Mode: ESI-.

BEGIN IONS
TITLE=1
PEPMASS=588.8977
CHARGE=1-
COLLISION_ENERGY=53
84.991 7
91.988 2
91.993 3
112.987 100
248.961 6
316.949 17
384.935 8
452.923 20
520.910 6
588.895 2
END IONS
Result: Reads as inorganic or metal-containing ion. Estimated probability 0.80. Retention 695 s.

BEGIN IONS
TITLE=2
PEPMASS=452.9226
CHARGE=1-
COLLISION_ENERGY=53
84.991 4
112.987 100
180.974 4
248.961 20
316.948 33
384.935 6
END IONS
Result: Reads as inorganic or metal-containing ion. Estimated probability 0.80. Retention 692 s.

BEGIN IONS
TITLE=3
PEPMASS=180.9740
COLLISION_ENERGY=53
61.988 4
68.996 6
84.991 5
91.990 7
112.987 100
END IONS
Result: Reads as inorganic or metal-containing ion. Estimated probability 0.80. Retention 714 s.

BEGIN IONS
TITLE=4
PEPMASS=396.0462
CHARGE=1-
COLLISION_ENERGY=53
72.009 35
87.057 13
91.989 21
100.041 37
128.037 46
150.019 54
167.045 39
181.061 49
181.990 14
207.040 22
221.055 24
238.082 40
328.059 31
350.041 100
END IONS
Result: Likely magnesium adduct ion: MgC14H15N3O7Cl-. Estimated probability 0.53. Retention 695 s.

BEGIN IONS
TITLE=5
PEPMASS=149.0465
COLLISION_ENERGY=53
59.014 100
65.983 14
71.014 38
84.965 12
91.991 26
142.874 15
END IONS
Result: Ion formula probably C5H9O5-. Estimated probability 0.70. Retention 725 s.
Fragment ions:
  59.014: C2H3O2- (loss of C3H6O3)
  71.014: C3H3O2- (loss of C2H6O3)

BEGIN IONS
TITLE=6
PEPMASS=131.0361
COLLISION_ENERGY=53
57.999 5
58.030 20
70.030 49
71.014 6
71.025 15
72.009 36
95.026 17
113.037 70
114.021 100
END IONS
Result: Low-mass fragments fit 71.014 C3H3O2-, 70.030 C3H4NO-. The spectrum may be mixed. Retention 728 s.

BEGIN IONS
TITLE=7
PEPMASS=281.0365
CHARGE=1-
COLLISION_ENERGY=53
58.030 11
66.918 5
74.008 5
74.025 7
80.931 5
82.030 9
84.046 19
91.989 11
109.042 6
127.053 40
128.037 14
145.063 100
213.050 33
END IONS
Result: Low-mass fragments fit 74.025 C2H4NO2-, 58.030 C2H4NO-. Retention 708 s.

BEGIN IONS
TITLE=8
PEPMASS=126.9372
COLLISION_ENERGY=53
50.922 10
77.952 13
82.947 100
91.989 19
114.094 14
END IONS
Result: Reads as inorganic or metal-containing ion. Estimated probability 0.65. Retention 722 s.

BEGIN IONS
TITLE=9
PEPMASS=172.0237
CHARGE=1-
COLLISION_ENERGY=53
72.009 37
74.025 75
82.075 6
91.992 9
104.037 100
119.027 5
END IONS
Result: Low-mass fragments fit 74.025 C2H4NO2-, 72.009 C2H2NO2-. Commonly read as 74.025 (glycinate), though other structures fit. Retention 718 s.

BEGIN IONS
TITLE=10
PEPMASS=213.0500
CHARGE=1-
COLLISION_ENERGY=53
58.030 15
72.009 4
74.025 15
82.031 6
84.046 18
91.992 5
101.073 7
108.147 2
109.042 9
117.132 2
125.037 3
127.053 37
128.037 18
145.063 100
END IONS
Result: Ion formula probably C6H10N2NaO5-. This ion alone may not settle the call. Retention 708 s.

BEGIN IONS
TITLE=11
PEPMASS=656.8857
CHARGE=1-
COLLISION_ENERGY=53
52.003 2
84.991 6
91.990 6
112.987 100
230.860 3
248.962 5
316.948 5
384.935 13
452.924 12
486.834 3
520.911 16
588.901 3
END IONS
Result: Reads as inorganic or metal-containing ion. Estimated probability 0.80. Retention 695 s.

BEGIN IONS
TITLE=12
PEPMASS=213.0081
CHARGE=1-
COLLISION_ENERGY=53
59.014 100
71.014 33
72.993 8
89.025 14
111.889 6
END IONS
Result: Candidate ion formulas, none certain: C6H5N4O3S- (score 0.20, explains 75%). Low-mass fragments fit 72.993 C2HO3-, 71.014 C3H3O2-, 59.014 C2H3O2-. Retention 724 s.

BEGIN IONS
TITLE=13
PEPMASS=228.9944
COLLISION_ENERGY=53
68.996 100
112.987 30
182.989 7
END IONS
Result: Ion formula probably C4H3F6O4-. Estimated probability 0.84. Retention 721 s.
Fragment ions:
  68.996: CF3-
  182.989: C3HF6O2- (loss of CH2O2)

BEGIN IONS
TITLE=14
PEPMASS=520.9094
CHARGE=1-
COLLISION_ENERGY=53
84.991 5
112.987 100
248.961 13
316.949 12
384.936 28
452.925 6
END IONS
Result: Reads as inorganic or metal-containing ion. Estimated probability 0.80. Retention 692 s.

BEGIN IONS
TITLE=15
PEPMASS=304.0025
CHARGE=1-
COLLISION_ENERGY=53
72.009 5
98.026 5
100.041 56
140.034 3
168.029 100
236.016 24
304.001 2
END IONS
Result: Likely salt cluster ion: C7H9NO8Na3-. Estimated probability 0.97. Retention 692 s.

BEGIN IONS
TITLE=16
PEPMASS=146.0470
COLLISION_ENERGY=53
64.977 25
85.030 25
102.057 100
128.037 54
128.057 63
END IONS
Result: Mass differences fit H2O to 128.037, CO2 to 102.057. Low-mass fragments fit 85.030 C4H5O2-. The spectrum may be mixed. Retention 711 s.

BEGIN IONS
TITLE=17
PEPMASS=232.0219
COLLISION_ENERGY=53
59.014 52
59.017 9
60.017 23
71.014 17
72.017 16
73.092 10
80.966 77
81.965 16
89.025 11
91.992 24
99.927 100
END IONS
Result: Reads as inorganic or metal-containing ion. Estimated probability 0.80. The spectrum may be mixed. Retention 725 s.

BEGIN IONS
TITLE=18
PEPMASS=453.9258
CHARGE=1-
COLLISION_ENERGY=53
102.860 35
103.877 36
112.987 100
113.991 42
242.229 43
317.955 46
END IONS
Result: Reads as inorganic or metal-containing ion. Estimated probability 0.80. Retention 702 s.

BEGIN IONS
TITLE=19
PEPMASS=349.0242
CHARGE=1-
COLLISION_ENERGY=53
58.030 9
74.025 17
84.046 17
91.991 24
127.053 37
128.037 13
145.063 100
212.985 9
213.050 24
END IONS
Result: Low-mass fragments fit 74.025 C2H4NO2-, 58.030 C2H4NO-. Commonly read as 74.025 (glycinate), though other structures fit. Retention 708 s.

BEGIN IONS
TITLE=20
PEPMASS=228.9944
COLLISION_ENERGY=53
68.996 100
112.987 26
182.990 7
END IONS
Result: Ion formula probably C4H3F6O4-. Estimated probability 0.84. Retention 698 s.
Fragment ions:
  68.996: CF3-
  182.990: C3HF6O2- (loss of CH2O2)

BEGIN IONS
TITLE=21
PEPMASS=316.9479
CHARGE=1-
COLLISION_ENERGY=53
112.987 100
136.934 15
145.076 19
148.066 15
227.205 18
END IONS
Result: Likely salt cluster ion: C5HO6F6Na2-. This scan alone may not settle the call. Estimated probability 0.93. Retention 715 s.

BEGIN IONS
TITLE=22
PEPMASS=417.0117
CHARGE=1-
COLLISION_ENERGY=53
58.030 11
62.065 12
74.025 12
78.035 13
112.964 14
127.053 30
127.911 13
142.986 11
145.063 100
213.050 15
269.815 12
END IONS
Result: Low-mass fragments fit 74.025 C2H4NO2-, 58.030 C2H4NO-. Retention 709 s.

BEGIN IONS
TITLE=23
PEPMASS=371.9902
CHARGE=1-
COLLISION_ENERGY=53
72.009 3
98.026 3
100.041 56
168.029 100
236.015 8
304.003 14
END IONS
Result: Likely salt cluster ion: C8H10NO10Na4-. Estimated probability 0.96. Retention 693 s.

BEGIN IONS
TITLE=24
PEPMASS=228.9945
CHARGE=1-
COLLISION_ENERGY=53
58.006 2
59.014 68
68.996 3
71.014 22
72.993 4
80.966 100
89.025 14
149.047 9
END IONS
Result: Ion formula probably C4H3F6O4-. This scan alone may not settle the call. Much of the strong signal is not assigned to this ion. Retention 724 s.

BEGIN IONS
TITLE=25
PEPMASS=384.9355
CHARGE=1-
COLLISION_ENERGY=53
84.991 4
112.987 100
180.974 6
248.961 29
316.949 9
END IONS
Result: Likely salt cluster ion: C6O6F9Na2-. Estimated probability 0.96. Retention 692 s.

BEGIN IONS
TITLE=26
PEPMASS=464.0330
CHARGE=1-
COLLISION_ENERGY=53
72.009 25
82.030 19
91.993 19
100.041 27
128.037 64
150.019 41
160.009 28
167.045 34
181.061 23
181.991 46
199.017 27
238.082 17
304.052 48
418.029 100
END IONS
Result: Mass differences fit CH2O2 to 418.029. Low-mass fragments fit 72.009 C2H2NO2-. Retention 698 s.

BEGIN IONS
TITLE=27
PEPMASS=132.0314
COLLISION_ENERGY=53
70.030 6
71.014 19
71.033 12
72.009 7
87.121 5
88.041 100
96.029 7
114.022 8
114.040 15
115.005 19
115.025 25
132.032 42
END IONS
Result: Mass differences fit CO2 to 88.041. Low-mass fragments fit 72.009 C2H2NO2-, 71.014 C3H3O2-, 70.030 C3H4NO-. The spectrum may be mixed. Retention 721 s.

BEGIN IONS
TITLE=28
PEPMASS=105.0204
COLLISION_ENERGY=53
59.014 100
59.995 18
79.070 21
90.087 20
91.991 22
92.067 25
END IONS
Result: Mass differences fit CH2O2 to 59.014. Low-mass fragments fit 59.014 C2H3O2-. Retention 712 s.

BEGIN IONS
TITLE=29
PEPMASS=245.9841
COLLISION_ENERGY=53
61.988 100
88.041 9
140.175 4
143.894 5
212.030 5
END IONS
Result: Candidate ion formulas, none certain: C4H9NO7PS- (score 0.28, explains 51%). Retention 728 s.

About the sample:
Instrument: Thermo Q Exactive Orbitrap
Study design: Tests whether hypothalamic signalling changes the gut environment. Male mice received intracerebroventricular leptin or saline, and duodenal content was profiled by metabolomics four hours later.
This injection: run type: pooled QC; sample source: Quality Control; treatment group: Quality Control; chromatography: HILIC; Merck SeQuant ZIC-HILIC (150 x 2.1 mm, 5 µm); material: Duodenum
Data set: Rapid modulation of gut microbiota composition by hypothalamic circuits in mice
